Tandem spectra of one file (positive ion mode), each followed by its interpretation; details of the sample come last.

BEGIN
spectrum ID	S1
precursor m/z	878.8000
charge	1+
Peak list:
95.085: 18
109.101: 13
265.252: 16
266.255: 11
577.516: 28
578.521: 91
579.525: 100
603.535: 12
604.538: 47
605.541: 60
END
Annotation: Low-mass fragments fit 109.101 C8H13+, 95.085 C7H11+. Formula: undetermined. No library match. Observed at 28.3 min.

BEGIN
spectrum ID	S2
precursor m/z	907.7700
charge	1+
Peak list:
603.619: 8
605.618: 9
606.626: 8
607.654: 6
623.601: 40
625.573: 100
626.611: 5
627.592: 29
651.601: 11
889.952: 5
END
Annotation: C57H104NaO6+; most likely C57H104O6 as [M+Na]+. No structure assigned. Likely class: Glycerolipids. A better scan would help confirm this. Observed at 28.3 min.
Peak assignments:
  625.573: C39H77O5+
  627.592: C39H79O5+
  651.601: C43H80NaO2+

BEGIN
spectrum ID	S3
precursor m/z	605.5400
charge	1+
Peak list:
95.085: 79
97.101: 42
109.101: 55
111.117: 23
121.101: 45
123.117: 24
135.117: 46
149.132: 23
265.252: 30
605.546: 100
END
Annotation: Low-mass fragments fit 149.132 C11H17+, 135.117 C10H15+, 123.117 C9H15+, 121.101 C9H13+, 111.117 C8H15+, 109.101 C8H13+, 97.101 C7H13+, 95.085 C7H11+. Tentative formulas, best first: C41H69N2O+ 0.08. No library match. Observed at 28.3 min.

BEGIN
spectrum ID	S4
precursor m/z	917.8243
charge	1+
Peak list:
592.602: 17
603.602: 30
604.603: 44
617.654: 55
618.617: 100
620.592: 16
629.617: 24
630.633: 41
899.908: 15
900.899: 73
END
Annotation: Tentative composition C57H109N2O6+. Another ion of the same compound would help confirm this. Observed at 28.4 min.

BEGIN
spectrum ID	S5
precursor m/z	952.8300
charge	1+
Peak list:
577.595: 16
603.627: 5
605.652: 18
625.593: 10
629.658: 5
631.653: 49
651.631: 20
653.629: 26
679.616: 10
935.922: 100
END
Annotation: Tentative composition C61H110NO6+. Observed at 28.2 min.

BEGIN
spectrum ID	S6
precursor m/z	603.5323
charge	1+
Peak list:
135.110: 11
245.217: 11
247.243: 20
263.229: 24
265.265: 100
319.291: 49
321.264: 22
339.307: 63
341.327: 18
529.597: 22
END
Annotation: Tentative composition C39H71O4+. Observed at 28.4 min.

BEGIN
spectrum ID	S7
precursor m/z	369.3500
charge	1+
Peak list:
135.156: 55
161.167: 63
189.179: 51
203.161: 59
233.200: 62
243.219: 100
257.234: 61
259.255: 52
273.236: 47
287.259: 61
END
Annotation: Tentative composition C27H45+. A better scan would help confirm this. Some main peaks are unassigned, so the spectrum may be mixed. Observed at 28.3 min.

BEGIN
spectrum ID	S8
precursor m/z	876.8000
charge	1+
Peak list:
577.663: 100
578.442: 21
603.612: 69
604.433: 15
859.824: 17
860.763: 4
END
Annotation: The ion is C55H106NO6+. A better scan would help confirm this. Observed at 28.1 min.

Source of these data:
Species: Homo sapiens
MS platform: LTQ Velos ETD
Sample: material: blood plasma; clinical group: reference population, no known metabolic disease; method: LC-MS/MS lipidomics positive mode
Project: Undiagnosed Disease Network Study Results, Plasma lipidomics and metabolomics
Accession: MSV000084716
